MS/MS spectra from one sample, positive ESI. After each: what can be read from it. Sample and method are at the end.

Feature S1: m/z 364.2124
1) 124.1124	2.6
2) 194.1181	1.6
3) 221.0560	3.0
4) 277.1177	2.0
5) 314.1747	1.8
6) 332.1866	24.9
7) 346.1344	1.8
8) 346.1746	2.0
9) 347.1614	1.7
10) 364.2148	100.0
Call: Formula candidates: C20H30NO5+, score 0.40. Mass differences fit CH4O to 332.1866. Low-mass fragments fit 124.1124 C8H14N+. It comes off at 208 s.

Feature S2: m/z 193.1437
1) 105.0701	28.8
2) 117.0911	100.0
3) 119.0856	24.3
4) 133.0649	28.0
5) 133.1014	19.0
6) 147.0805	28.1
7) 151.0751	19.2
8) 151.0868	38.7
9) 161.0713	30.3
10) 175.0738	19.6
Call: Low-mass fragments fit 117.0911 C6H13O2+. It comes off at 208 s.

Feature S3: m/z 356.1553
1) 87.0442	30.9 C4H7O2+
2) 91.0391	97.3 C3H7O3+
3) 97.0285	30.3 C5H5O2+
4) 121.0285	32.0 C7H5O2+
5) 127.0391	39.0 C6H7O3+
6) 131.0704	24.6 C6H11O3+
7) 133.0496	28.3 C5H9O4+
8) 153.0547	20.5 C8H9O3+
9) 157.0498	18.8 C7H9O4+
10) 181.0497	100.0 C9H9O4+
Call: Likely formula C13H22O10 ([M+NH4]+, ion C13H26NO10+). A better scan would help confirm this. It comes off at 210 s.

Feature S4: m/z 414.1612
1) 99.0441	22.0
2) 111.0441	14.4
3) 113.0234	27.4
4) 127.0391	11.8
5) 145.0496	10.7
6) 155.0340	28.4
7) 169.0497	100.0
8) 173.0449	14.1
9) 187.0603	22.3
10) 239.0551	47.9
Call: Low-mass fragments fit 173.0449 C7H9O5+, 169.0497 C8H9O4+, 155.0340 C7H7O4+, 145.0496 C6H9O4+, 127.0391 C6H7O3+, 113.0234 C5H5O3+, 111.0441 C6H7O2+, 99.0441 C5H7O2+. It comes off at 211 s.

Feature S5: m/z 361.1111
1) 81.0698	0.8 C6H9+
2) 121.0645	0.9 C8H9O+
3) 129.0183	3.6 C5H5O4+
4) 135.0804	0.8 C9H11O+
5) 138.0549	1.0
6) 185.0805	2.1 C9H13O4+
7) 326.1288	1.0
8) 343.1265	1.2
9) 343.1649	1.6
10) 361.1090	100.0 precursor
Call: Likely formula C13H22O10 ([M+Na]+, ion C13H22NaO10+). Another ion of the same compound would help confirm this. It comes off at 211 s.

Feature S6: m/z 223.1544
1) 89.0598	100.0 C4H9O2+
2) 117.0911	80.5 C6H13O2+
3) 133.0860	30.3 C6H13O3+ (loss of C4H10O2)
4) 135.0802	3.0
5) 149.0235	3.0
6) 161.1181	2.8
7) 163.0751	3.0
8) 177.0906	3.0
9) 177.1140	3.0
10) 179.1286	2.5
Call: Tentatively 3,6,9,12-Tetraoxatetradecan-1-ol, CCOCCOCCOCCOCCO (C10H22O5, [M+H]+). It comes off at 211 s.
Possible structures for C10H22O5 [M+H]+ (probability): 3,6,9,12-Tetraoxatetradecan-1-ol, CCOCCOCCOCCOCCO, p=0.57; something else, p=0.43

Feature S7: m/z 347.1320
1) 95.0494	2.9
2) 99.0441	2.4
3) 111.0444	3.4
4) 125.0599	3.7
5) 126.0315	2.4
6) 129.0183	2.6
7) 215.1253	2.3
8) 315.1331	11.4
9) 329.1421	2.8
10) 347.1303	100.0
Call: Low-mass fragments fit 129.0183 C5H5O4+, 125.0599 C7H9O2+, 111.0444 C6H7O2+, 99.0441 C5H7O2+, 95.0494 C6H7O+. It comes off at 211 s.

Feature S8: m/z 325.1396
1) 124.0759	52.4 C7H10NO+
2) 179.1182	100.0 C10H15N2O+
3) 182.0813	46.1 C9H12NO3+
4) 233.1292	75.3 C13H17N2O2+ (loss of C2H4O4)
5) 263.1756	75.9
6) 280.1545	53.3
7) 293.1133	50.9 C14H17N2O5+ (loss of CH4O)
8) 293.1498	47.0
9) 307.1652	54.1
10) 325.1388	68.5 precursor
Call: Likely formula C15H20N2O6 ([M+H]+, ion C15H21N2O6+). It comes off at 212 s.

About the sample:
Study organism: Coral reef
Setting: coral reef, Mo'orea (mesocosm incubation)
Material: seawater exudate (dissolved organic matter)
Dataset: IIN - Coral Reef Metabolites Moorea
Accession: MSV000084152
